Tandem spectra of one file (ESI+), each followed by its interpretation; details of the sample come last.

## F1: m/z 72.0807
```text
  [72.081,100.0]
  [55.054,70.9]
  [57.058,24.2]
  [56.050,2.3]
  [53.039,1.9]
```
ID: Composition C4H10N+; not identified further. Possibly formed in the source. Estimated probability 1.00. RT = 8.0 min.
Assigned peaks: m/z 72.081 precursor; m/z 55.054 C4H7+ (loss of NH3)

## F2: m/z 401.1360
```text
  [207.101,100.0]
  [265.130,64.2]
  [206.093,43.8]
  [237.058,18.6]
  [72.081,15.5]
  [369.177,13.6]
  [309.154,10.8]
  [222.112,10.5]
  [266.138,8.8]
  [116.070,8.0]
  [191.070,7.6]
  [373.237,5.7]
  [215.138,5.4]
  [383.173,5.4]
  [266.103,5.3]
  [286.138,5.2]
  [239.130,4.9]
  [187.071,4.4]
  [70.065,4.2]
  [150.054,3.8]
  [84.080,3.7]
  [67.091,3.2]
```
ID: Low-mass fragments fit 116.070 C5H10NO2+, 72.081 C4H10N+. RT = 8.0 min

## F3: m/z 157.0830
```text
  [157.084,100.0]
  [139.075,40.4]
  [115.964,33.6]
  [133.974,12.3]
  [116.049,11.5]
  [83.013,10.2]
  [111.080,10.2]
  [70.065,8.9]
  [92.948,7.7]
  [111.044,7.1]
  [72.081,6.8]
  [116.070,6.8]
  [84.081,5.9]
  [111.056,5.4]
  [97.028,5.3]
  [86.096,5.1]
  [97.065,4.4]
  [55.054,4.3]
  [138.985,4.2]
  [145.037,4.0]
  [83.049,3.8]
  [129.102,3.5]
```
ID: Low-mass fragments fit 116.070 C5H10NO2+, 111.056 C5H7N2O+, 111.044 C6H7O2+, 97.028 C5H5O2+, 84.081 C5H10N+, 83.013 C4H3O2+. RT = 7.9 min

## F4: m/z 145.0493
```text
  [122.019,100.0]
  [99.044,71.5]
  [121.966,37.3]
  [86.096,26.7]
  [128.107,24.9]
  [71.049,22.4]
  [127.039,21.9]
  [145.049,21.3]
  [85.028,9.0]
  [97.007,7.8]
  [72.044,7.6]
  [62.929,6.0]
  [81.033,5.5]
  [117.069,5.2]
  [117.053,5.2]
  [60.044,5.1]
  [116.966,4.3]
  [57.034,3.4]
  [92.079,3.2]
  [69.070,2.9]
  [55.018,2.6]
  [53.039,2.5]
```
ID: Neutral losses: H2O to 127.039, CH2O2 to 99.044, C2H2O3 to 71.049. Low-mass fragments fit 127.039 C6H7O3+, 99.044 C5H7O2+, 85.028 C4H5O2+, 81.033 C5H5O+, 72.044 C3H6NO+, 71.049 C4H7O+. RT = 7.9 min

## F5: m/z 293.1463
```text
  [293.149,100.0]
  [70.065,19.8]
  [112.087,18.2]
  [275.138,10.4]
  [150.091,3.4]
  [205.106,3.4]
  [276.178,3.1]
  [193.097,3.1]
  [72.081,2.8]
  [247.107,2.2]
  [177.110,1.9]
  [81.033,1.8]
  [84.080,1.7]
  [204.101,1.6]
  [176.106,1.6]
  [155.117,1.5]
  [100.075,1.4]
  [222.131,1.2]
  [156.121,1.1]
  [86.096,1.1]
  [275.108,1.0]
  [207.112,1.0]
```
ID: Low-mass fragments fit 150.091 C9H12NO+, 112.087 C5H10N3+, 100.075 C5H10NO+, 86.096 C5H12N+, 84.080 C5H10N+, 81.033 C5H5O+, 72.081 C4H10N+, 70.065 C4H8N+. RT = 7.9 min

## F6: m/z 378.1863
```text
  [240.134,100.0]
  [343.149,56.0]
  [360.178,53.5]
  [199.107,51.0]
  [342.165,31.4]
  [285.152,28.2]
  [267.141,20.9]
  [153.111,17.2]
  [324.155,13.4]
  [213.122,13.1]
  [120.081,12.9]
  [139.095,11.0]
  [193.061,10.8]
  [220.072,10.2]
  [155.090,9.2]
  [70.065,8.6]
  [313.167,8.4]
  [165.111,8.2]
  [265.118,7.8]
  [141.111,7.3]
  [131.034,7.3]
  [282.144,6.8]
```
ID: Neutral losses: H2O + NH3 to 343.149, 2 H2O to 342.165, 3 H2O to 324.155. Low-mass fragments fit 131.034 C5H7O4+, 120.081 C8H10N+, 70.065 C4H8N+. RT = 8.0 min

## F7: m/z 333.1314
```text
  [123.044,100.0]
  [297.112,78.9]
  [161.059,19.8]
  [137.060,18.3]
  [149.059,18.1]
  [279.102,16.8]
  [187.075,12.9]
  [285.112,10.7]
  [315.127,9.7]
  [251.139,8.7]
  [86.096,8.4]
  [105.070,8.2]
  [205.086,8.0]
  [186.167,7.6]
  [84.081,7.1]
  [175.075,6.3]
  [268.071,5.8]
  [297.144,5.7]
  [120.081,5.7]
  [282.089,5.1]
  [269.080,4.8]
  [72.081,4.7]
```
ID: C18H21O6+; most likely C18H20O6 as [M+H]+. No structure assigned. Estimated probability 0.82. RT = 8.0 min.
Assigned peaks: m/z 297.112 C18H17O4+ (loss of 2 H2O); m/z 285.112 C17H17O4+ (loss of CH4O2); m/z 279.102 C18H15O3+ (loss of 3 H2O); m/z 269.080 C16H13O4+ (loss of C2H8O2); m/z 205.086 C12H13O3+ (loss of C6H8O3); m/z 187.075 C12H11O2+ (loss of C6H10O4); m/z 175.075 C11H11O2+ (loss of C7H10O4); m/z 161.059 C10H9O2+ (loss of C8H12O4); m/z 149.059 C9H9O2+ (loss of C9H12O4); m/z 137.060 C8H9O2+ (loss of C10H12O4); m/z 123.044 C7H7O2+; m/z 105.070 C8H9+
Possible structures for C18H20O6 [M+H]+ (probability): 9% OCC1C(Cc2ccc(O)c(O)c2)COC1c1ccc(O)c(O)c1 (in silico); 6% OCC(=Cc1ccc(O)c(O)c1)C(CO)Cc1ccc(O)c(O)c1; 85% other

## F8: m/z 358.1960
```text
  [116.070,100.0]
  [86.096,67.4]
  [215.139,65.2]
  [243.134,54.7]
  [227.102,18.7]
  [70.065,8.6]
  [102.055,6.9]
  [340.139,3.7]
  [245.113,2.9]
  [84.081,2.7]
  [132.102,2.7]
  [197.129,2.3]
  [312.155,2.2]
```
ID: [M+H]+ of C16H27N3O6; a weak lead is Ile-Glu-Pro, CCC(C)C(N)C(=O)NC(CCC(=O)O)C(=O)N1CCCC1C(=O)O or something close to it. Likely class: Carboxylic acids and derivatives. Estimated probability 0.52. RT = 8.0 min.
Assigned peaks: m/z 243.134 C11H19N2O4+ (loss of C5H9NO2); m/z 227.102 C10H15N2O4+ (loss of C6H13NO2); m/z 215.139 C10H19N2O3+ (loss of C6H9NO3); m/z 116.070 C5H10NO2+; m/z 102.055 C4H8NO2+; m/z 86.096 C5H12N+; m/z 70.065 C4H8N+
Possible structures for C16H27N3O6 [M+H]+ (probability): 26% Ile-Glu-Pro, CCC(C)C(N)C(=O)NC(CCC(=O)O)C(=O)N1CCCC1C(=O)O; 8% Leu-Glu-Pro, CC(C)CC(N)C(=O)NC(CCC(=O)O)C(=O)N1CCCC1C(=O)O; 66% other

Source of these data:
Source: Homo sapiens
Preparation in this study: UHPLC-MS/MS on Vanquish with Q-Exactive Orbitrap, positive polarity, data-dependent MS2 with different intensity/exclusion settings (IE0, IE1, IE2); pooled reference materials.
Run details: material: stool; extract: wet; treatment: vegan diet; method: LC-MS/MS positive, data-dependent MS2 setting IE2
Dataset: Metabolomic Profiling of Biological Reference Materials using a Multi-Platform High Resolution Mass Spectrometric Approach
